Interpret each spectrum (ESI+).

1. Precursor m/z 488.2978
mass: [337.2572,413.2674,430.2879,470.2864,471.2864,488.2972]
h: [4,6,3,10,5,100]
ann: ["C17H37O6+",null,null,"C26H41NNaO5+",null,"C26H43NNaO6+ (precursor)"]
Annotation?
Ion C26H43NNaO6+, likely [M+Na]+ of C26H43NO6; structure open. Class: Steroids and steroid derivatives. (p = 0.88). Elutes at 181 s.
Possible structures for C26H43NO6 [M+Na]+ (probability): 26% CC(CCC(=O)NCC(=O)O)C1CCC2C3CC(O)C4CC(O)CCC4(C)C3CC(O)C12C | 8% glycohyocholic acid, CC(CCC(=O)NCC(=O)O)C1CCC2C3C(O)C(O)C4CC(O)CCC4(C)C3CCC12C | 6% CC(CCC(=O)NCC(=O)O)C1CCC2C3(O)CCC4CC(O)CCC4(C)C3CC(O)C12C | 4% CC(CCC(=O)NCC(=O)O)C1CCC2C3CC(O)C4(O)CC(O)CCC4(C)C3CCC12C | 56% none of these

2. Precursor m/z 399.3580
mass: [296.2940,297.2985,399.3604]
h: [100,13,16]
ann: ["C19H38NO+",null,"C23H47N2O3+ (precursor)"]
Annotation?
Likely pendecamaine, CCCCCCCCCCCCCCCC(=O)NCCC[N+](C)(C)CC(=O)[O-] or a close isomer (C23H46N2O3, [M+H]+). Class: Carboxylic acids and derivatives. (p = 0.80). Elutes at 298 s.
Possible structures for C23H46N2O3 [M+H]+ (probability): 80% pendecamaine, CCCCCCCCCCCCCCCC(=O)NCCC[N+](C)(C)CC(=O)[O-] | 20% none of these

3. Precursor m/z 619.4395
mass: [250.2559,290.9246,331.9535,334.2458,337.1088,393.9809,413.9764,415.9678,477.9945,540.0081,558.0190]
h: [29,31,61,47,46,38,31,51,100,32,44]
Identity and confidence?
Composition C31H64NaO10+; not identified further. This ion alone may not settle the call. Some main peaks are unassigned, so the spectrum may be mixed. Elutes at 422 s.

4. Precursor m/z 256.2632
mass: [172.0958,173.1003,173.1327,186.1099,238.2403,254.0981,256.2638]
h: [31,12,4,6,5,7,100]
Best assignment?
Ion formula probably C16H34NO+. Elutes at 553 s.

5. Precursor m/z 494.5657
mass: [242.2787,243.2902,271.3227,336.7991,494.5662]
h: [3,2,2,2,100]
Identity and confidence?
Ion formula probably C34H72N+. Elutes at 616 s.

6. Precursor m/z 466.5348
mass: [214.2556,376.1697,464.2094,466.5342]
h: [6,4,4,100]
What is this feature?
Ion formula probably C32H68N+. Elutes at 621 s.

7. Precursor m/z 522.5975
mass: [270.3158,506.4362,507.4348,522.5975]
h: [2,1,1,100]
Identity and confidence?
Composition C36H76N+; not identified further. Elutes at 645 s.

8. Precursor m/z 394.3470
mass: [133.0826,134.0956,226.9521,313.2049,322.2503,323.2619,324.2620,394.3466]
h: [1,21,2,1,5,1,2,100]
ann: [null,"C9H12N+",null,null,null,null,null,"C28H44N+ (precursor)"]
Identity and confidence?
[M+H]+ of C28H43N, probably DODPA, CC(C)(C)CC(C)(C)c1ccc(Nc2ccc(C(C)(C)CC(C)(C)C)cc2)cc1. Class: Benzene and substituted derivatives. A better scan would help confirm this. (p = 0.75). Elutes at 659 s.
Possible structures for C28H43N [M+H]+ (probability): 75% DODPA, CC(C)(C)CC(C)(C)c1ccc(Nc2ccc(C(C)(C)CC(C)(C)C)cc2)cc1 | 4% CCC(C)CC(C)(C)c1ccc(Nc2ccc(C(C)(C)CC(C)(C)C)cc2)cc1 | 21% none of these

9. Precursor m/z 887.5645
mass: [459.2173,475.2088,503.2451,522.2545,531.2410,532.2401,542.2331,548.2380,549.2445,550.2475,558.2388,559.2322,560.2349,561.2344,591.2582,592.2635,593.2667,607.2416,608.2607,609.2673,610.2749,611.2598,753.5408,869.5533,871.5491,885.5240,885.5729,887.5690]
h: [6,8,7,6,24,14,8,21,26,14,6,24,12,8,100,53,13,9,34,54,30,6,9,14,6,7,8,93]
ann: [null,"C29H31O6+",null,null,"C33H31N4O3+",null,"C36H32NO4+","C33H32N4O4+•",null,"C34H34N2O5+•","C35H32N3O4+","C34H31N4O4+",null,"C35H33N2O5+","C35H35N4O5+",null,null,null,"C35H36N4O6+•","C35H37N4O6+","C35H38N4O6+•",null,null,"C55H73N4O5+",null,null,null,"C55H75N4O6+ (precursor)"]
Identity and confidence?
Ion formula probably C55H75N4O6+. A better scan would help confirm this. (p = 0.74). Elutes at 663 s.
Possible structures for C55H74N4O6 [M+H]+ (probability): 13% Bacteriochlorophyll B, CC=C1c2cc3[nH]c4c(c3C)C(=O)C(C(=O)OC)c4c3nc(cc4[nH]c(cc(n2)C1C)c(C(C)=O)c4C)C(C)C3CCC(=O)OCC=C(C)CCCC(C)CCCC(C)CCCC(C)C | 87% none of these

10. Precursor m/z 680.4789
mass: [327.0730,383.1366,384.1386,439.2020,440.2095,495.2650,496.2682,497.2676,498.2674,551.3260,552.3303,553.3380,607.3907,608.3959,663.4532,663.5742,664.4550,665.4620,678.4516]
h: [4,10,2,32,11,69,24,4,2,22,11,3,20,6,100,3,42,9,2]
ann: [null,null,null,"C26H32O4P+","C26H33O4P+•","C30H40O4P+",null,null,null,"C34H48O4P+",null,null,"C38H56O4P+",null,"C42H64O4P+",null,null,null,null]
Identity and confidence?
[M+NH4]+ of C42H63O4P, probably Tris(2,4-di-tert-butylphenyl)phosphate, CC(C)(C)c1ccc(OP(=O)(Oc2ccc(C(C)(C)C)cc2C(C)(C)C)Oc2ccc(C(C)(C)C)cc2C(C)(C)C)c(C(C)(C)C)c1. (p = 0.84). Elutes at 671 s.
Possible structures for C42H63O4P [M+NH4]+ (probability): 84% Tris(2,4-di-tert-butylphenyl)phosphate, CC(C)(C)c1ccc(OP(=O)(Oc2ccc(C(C)(C)C)cc2C(C)(C)C)Oc2ccc(C(C)(C)C)cc2C(C)(C)C)c(C(C)(C)C)c1 | 16% none of these

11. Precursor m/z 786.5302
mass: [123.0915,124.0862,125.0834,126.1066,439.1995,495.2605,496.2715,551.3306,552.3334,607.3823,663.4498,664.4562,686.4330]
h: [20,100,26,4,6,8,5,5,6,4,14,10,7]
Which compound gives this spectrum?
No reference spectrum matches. No confident formula. Fragments with one fitting formula: 124.0862 C6H10N3+, 123.0915 C7H11N2+. Elutes at 671 s.

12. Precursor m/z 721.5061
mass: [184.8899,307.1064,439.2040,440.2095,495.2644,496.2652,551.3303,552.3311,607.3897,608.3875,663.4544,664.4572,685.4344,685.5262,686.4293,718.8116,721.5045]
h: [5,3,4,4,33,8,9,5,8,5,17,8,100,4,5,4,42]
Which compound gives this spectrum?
Ion formula probably C44H70N2O4P+. This ion alone may not settle the call. Some main peaks are unassigned, so the spectrum may be mixed. Elutes at 673 s.

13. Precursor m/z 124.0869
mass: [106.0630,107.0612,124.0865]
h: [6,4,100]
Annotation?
Ion formula probably C6H10N3+. A better scan would help confirm this. Elutes at 696 s.

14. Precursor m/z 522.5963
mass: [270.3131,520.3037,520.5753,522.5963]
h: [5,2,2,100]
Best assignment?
Composition C36H76N+; not identified further. A better scan would help confirm this. Elutes at 709 s.

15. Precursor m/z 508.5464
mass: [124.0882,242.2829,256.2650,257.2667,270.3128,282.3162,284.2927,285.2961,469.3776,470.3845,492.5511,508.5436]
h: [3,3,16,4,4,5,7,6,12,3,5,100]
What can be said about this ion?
Ion C34H70NO+, likely [M+H]+ of C34H69NO; structure open. Elutes at 713 s.

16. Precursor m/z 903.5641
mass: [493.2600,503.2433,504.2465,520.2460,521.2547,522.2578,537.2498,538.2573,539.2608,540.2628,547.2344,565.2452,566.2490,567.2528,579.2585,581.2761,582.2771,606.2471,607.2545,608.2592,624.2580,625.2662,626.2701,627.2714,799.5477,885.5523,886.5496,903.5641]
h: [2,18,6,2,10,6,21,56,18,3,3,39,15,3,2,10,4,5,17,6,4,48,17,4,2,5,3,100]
ann: [null,null,null,null,null,"C29H36N3O6+","C32H33N4O4+",null,null,null,"C33H31N4O4+","C33H33N4O5+",null,null,null,"C34H37N4O5+",null,"C37H36NO7+","C35H35N4O6+",null,null,"C35H37N4O7+",null,null,null,"C55H73N4O6+",null,"C55H75N4O7+ (precursor)"]
Annotation?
Ion formula probably C55H75N4O7+. A better scan would help confirm this. (p = 0.76). Elutes at 733 s.
Possible structures for C55H74N4O7 [M+H]+ (probability): 16% C=Cc1c(C)c2cc3nc(c4c5nc(cc6[nH]c(cc1[nH]2)c(C)c6CC)C(C)=C5C(=O)OC4(O)C(=O)OC)C(CCC(=O)OCC=C(C)CCCC(C)CCCC(C)CCCC(C)C)C3C | 84% none of these

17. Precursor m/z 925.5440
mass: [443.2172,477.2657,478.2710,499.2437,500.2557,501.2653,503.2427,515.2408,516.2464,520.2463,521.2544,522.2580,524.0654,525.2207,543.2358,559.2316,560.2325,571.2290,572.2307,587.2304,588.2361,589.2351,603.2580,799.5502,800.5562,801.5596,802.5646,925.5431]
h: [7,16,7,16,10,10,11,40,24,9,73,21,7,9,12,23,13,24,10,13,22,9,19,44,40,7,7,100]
ann: [null,null,null,null,null,null,null,null,null,null,null,null,null,"C29H32N3NaO5+•",null,null,null,"C33H32N4NaO4+",null,"C35H31N4O5+",null,"C36H33N2O6+",null,null,null,null,null,"C55H74N4NaO7+ (precursor)"]
What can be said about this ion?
Tentatively C=Cc1c(C)c2cc3nc(c4c5nc(cc6[nH]c(cc1[nH]2)c(C)c6CC)C(C)=C5C(=O)OC4(O)C(=O)OC)C(CCC(=O)OCC=C(C)CCCC(C)CCCC(C)CCCC(C)C)C3C or a related isomer (C55H74N4O7, [M+Na]+). (p = 0.69). Elutes at 740 s.
Possible structures for C55H74N4O7 [M+Na]+ (probability): 69% C=Cc1c(C)c2cc3nc(c4c5nc(cc6[nH]c(cc1[nH]2)c(C)c6CC)C(C)=C5C(=O)OC4(O)C(=O)OC)C(CCC(=O)OCC=C(C)CCCC(C)CCCC(C)CCCC(C)C)C3C | 31% none of these

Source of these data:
Acquired on: maXis
Run type: blank
Dataset: Cyanobacteria Plate 32 33 34
Keywords: cyanobacterial extracts
Repository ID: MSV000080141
